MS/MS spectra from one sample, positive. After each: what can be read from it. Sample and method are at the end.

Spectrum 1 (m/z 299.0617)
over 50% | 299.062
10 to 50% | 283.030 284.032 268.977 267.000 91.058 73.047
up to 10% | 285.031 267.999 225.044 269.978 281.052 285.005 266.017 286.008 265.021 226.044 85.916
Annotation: Neutral losses: H2O to 281.052. Elutes at 0.1 min.

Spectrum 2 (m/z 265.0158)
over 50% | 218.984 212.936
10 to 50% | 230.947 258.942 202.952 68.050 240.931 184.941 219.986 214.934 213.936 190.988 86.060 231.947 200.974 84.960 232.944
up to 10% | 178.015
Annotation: Reads as inorganic or metal-containing ion. Elutes at 0.5 min.

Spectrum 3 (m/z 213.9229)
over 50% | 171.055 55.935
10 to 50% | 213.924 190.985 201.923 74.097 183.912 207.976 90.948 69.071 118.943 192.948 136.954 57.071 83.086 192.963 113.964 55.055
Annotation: Reads as inorganic or metal-containing ion. Elutes at 0.6 min.

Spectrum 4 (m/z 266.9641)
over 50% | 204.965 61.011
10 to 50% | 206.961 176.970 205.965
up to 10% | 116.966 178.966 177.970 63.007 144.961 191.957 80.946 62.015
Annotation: Reads as inorganic or metal-containing ion. Elutes at 0.7 min.

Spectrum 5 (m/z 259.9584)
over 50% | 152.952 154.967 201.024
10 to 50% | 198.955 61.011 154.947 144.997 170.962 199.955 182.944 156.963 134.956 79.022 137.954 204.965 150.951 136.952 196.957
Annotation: Reads as inorganic or metal-containing ion. Elutes at 0.8 min.

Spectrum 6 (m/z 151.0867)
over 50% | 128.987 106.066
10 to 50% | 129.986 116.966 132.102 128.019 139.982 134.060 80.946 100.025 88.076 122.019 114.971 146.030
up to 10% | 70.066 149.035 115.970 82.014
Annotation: Ion formula probably C8H11N2O+. Much of the strong signal is not assigned to this ion. Elutes at 2.9 min.

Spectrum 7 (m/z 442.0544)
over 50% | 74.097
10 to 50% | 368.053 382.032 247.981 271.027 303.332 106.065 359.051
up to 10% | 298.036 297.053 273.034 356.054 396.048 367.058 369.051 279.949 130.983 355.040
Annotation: By mass alone: 106.065 C7H8N+. Elutes at 3.0 min.

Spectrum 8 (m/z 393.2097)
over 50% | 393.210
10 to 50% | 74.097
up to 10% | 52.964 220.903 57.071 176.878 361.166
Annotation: Composition C16H34NaO9+; not identified further. This ion alone may not settle the call. Elutes at 3.1 min.

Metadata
Acquired on: Q Exactive HF
Preparation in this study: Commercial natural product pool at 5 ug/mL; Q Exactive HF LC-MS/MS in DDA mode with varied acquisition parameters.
Sample: material: commercial natural products pool; dose: 5 ug/mL; method: DDA, isolation window setting 4
Dataset: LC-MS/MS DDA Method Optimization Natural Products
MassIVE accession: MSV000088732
